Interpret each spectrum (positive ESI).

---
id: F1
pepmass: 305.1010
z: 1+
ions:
  305.0997: 6  # precursor
  221.0806: 6  # C12H13O4+ (C4H4O2 lost)
  193.0861: 4  # C11H13O3+
  179.0701: 14  # C10H11O3+
  175.0741: 3
  147.0440: 14  # C9H7O2+
  139.0389: 100  # C7H7O3+
  137.0597: 78  # C8H9O2+
  119.0490: 8  # C8H7O+
ID: [M+H]+ of C16H16O6; best candidate, uncertain: Symplocosidin, COc1cc(C2Oc3cc(O)cc(O)c3CC2O)ccc1O. Likely class: Flavonoids. Confidence 0.58. RT 2.6 min.
Ranked candidates for C16H16O6 [M+H]+: Symplocosidin, COc1cc(C2Oc3cc(O)cc(O)c3CC2O)ccc1O (0.58); 4'-O-Methylcatechin, COc1ccc(C2Oc3cc(O)cc(O)c3CC2O)cc1O (0.10); not listed (0.32)

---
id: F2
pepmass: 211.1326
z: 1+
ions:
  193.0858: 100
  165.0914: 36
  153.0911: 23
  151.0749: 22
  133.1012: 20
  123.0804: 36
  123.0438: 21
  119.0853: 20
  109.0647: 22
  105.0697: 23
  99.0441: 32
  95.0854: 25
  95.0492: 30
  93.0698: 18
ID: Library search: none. No confident formula. Neutral losses: C2H6O to 165.0914. By mass alone: 165.0914 C10H13O2+, 153.0911 C9H13O2+, 133.1012 C10H13+, 123.0804 C8H11O+, 123.0438 C7H7O2+, 119.0853 C9H11+, 109.0647 C7H9O+, 105.0697 C8H9+, 99.0441 C5H7O2+, 95.0854 C7H11+, 95.0492 C6H7O+, 93.0698 C7H9+. RT 2.6 min.

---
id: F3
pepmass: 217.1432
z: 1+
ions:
  217.1436: 72  # precursor
  175.1114: 5
  143.0860: 7
  125.0960: 56  # C8H13O+ (C3H8O3 lost)
  107.0854: 39  # C8H11+
  97.1011: 100  # C7H13+
  83.0855: 36  # C6H11+
  83.0493: 8  # C5H7O+
  81.0702: 20  # C6H9+
  79.0544: 48  # C6H7+
  69.0702: 14  # C5H9+
  67.0545: 18  # C5H7+
  57.0339: 26  # C3H5O+
  55.0547: 67  # C4H7+
ID: Tentatively the lipid MG 8:0;O (C11H22O5, [M+H-H2O]+). Confidence 0.56. RT 2.6 min.

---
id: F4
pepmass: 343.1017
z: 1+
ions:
  325.0921: 8  # C15H17O8+ (H2O lost)
  199.0600: 3
  189.0915: 4  # C12H13O2+
  182.0524: 4
  181.0846: 4
  181.0495: 100  # C9H9O4+
  157.0651: 3
  155.0713: 4
  126.0911: 3
  109.0283: 5  # C6H5O2+
  99.0441: 3
  85.0283: 3
  81.0335: 11  # C5H5O+
  69.0338: 4
ID: [M+H-H2O]+ of C15H20O10; a weak lead is COc1cc(C(=O)OCC2OC(O)C(O)C(O)C2O)cc(OC)c1O or something close to it. Likely class: Tannins. Confidence 0.58. RT 2.6 min.
Ranked candidates for C15H20O10 [M+H-H2O]+: COc1cc(C(=O)OCC2OC(O)C(O)C(O)C2O)cc(OC)c1O (0.58); Benzoic acid + 1O, 2MeO, O-Hex, COc1cc(C(=O)OC2OC(CO)C(O)C(O)C2O)cc(OC)c1O (0.05); not listed (0.37)

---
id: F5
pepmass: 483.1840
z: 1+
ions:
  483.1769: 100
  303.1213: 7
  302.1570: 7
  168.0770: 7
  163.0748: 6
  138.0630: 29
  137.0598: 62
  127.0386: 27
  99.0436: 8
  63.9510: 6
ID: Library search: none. Ranked ion formulas (unconfirmed): C22H28N4NaO7+ 0.08. Neutral losses: C6H12O6 to 303.1213. By mass alone: 137.0598 C8H9O2+, 127.0386 C6H7O3+, 99.0436 C5H7O2+. RT 2.6 min.

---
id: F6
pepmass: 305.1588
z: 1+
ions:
  216.1306: 24
  215.1278: 100  # C11H19O4+ (C3H6O3 lost)
  185.1175: 5  # C10H17O3+
  167.1066: 15  # C10H15O2+
  149.0961: 23  # C10H13O+
  139.1119: 8  # C9H15O+
  135.0808: 5  # C9H11O+
  131.0859: 12  # C10H11+
  125.0959: 10  # C8H13O+
  121.1012: 32  # C9H13+
  107.0856: 6  # C8H11+
  95.0490: 4  # C6H7O+
  93.0698: 9  # C7H9+
  79.0544: 5  # C6H7+
ID: C14H25O7+; most likely C14H24O7 as [M+H]+. No structure assigned. A better scan would help confirm this. Confidence 0.75. RT 2.7 min.

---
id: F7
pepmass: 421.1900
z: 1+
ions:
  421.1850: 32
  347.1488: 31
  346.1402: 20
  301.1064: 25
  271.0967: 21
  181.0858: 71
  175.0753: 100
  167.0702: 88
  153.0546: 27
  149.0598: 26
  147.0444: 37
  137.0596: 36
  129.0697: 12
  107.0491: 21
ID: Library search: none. Ranked ion formulas (unconfirmed): C20H29N4O4S+ 0.09. By mass alone: 153.0546 C8H9O3+, 129.0697 C10H9+, 107.0491 C7H7O+. RT 2.7 min.

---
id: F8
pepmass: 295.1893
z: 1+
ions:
  259.1317: 10
  211.0758: 10
  209.1170: 100  # C12H17O3+ (C5H10O lost)
  191.1061: 19  # C12H15O2+
  181.1216: 11  # C11H17O2+
  163.1116: 20  # C11H15O+
  155.1067: 12  # C9H15O2+
  127.1117: 24  # C8H15O+
  125.0596: 33  # C7H9O2+
  121.1010: 11  # C9H13+
  95.0854: 13  # C7H11+
  81.0702: 11  # C6H9+
  71.0494: 12  # C4H7O+
  69.0337: 10  # C4H5O+
ID: C17H27O4+; most likely C17H26O4 as [M+H]+. No structure assigned. Confidence 0.76. RT 2.8 min.

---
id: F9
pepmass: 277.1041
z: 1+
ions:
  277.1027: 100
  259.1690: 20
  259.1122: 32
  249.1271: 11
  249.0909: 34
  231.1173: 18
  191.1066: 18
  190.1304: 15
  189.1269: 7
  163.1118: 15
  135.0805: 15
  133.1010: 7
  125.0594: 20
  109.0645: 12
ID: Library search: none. No confident formula. By mass alone: 163.1118 C11H15O+, 135.0805 C9H11O+, 133.1010 C10H13+, 125.0594 C7H9O2+, 109.0645 C7H9O+. RT 2.8 min.

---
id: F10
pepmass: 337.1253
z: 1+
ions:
  337.1248: 51  # precursor
  319.1515: 5
  305.0985: 21  # C14H18NaO6+ (CH4O lost)
  233.0747: 8
  232.0704: 100  # C11H13NaO4+•
  217.0469: 4  # C10H10NaO4+
  112.0870: 4
  70.0654: 7
ID: C15H22NaO7+; most likely C15H22O7 as [M+Na]+. No structure assigned. Confidence 0.86. RT 2.8 min.
Ranked candidates for C15H22O7 [M+Na]+: COc1cc(C=CCO)cc(OC)c1OC(CO)C(O)CO (in silico) (0.18); not listed (0.82)

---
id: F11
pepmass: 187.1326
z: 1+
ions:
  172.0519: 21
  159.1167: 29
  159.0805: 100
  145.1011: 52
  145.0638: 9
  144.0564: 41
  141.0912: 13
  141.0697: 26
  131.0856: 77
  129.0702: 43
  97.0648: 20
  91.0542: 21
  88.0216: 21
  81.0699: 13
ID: Ion formula C10H19O3+; adduct and structure open. A better scan would help confirm this. RT 2.8 min.

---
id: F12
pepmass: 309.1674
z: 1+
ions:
  309.1669: 100  # precursor
  291.1574: 12  # C15H24NaO4+ (H2O lost)
  277.0681: 11
  251.1248: 3  # C12H20NaO4+ (C3H6O lost)
  211.0759: 14
  151.0749: 3  # C9H11O2+
  137.0959: 4  # C9H13O+
  125.0960: 4  # C8H13O+
  125.0597: 4  # C7H9O2+
  123.0804: 7  # C8H11O+
  109.0648: 4  # C7H9O+
  99.0439: 7  # C5H7O2+
  95.0490: 4  # C6H7O+
  71.0494: 4  # C4H7O+
ID: Ion formula probably C15H26NaO5+. A better scan would help confirm this. Confidence 0.68. RT 2.8 min.

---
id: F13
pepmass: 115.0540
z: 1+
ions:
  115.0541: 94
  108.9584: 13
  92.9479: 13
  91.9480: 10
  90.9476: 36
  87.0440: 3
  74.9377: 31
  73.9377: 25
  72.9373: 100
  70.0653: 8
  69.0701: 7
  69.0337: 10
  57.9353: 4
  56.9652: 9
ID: Ion formula probably C9H7+. Possibly formed in the source. Some main peaks are unassigned, so the spectrum may be mixed. RT 2.8 min.

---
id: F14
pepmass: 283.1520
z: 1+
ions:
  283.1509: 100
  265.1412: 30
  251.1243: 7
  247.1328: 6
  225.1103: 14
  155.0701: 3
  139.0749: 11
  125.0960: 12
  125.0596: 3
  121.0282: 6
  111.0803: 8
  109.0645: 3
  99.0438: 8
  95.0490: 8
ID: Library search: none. Ranked ion formulas (unconfirmed): C13H24NaO5+ 0.18; C14H20N4NaO+ 0.08. Neutral losses: H2O to 265.1412. By mass alone: 155.0701 C8H11O3+, 125.0960 C8H13O+, 125.0596 C7H9O2+, 111.0803 C7H11O+, 109.0645 C7H9O+, 99.0438 C5H7O2+, 95.0490 C6H7O+. RT 2.8 min.

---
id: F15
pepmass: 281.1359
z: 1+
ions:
  281.1355: 100  # precursor
  263.1284: 6
  203.1065: 4  # C13H15O2+ (H7NaO3 lost)
  195.1012: 9  # C11H15O3+ (C2H7NaO2 lost)
  165.0888: 13  # C8H14NaO2+
  161.0956: 3  # C11H13O+
  139.0365: 12  # C5H8NaO3+
  137.0962: 3  # C9H13O+
  135.0805: 5  # C9H11O+
  127.1117: 6  # C8H15O+
  109.0645: 5  # C7H9O+
  107.0854: 4  # C8H11+
  99.0440: 12  # C5H7O2+
  71.0493: 4  # C4H7O+
ID: C13H22NaO5+; most likely C13H22O5 as [M+Na]+. No structure assigned. Confidence 0.79. RT 2.8 min.

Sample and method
Sample origin: Homo sapiens
MS platform: Q Exactive
This injection: extract: ethanol-water (9:1); treatment: sleep restriction/sleep loss; time: visit 2; method: C18 reverse phase, positive mode, Q Exactive; material: stool
Dataset: ONR Primary - Stool
